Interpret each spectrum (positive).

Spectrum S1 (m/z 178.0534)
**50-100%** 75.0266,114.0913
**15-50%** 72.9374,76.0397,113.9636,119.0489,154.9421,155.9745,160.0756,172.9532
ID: C6H12NO3S+; most likely C6H11NO3S as [M+H]+. No structure assigned. Elutes at 0.6 min.

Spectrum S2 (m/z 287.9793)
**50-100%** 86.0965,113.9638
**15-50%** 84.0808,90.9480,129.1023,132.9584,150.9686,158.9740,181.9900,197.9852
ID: Probably not a sample metabolite as such: iron adduct ion, FeC8H10NO7+. Elutes at 0.7 min.

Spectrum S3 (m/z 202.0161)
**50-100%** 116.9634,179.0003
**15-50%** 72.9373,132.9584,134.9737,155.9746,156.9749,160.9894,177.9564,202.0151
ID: Likely inorganic or metal-containing ion. Elutes at 0.8 min.

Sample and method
Sample origin: Mus musculus
Mass spectrometer: Q Exactive
Preparation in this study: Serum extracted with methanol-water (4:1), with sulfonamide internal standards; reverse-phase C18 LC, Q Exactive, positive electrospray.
Run details: extract: methanol-water (4:1); material: serum; strain: C57BL/6N; method: C18 reverse phase, positive mode, Q Exactive; treatment: sleep deprivation
Title: ONR Primary - plasma
MassIVE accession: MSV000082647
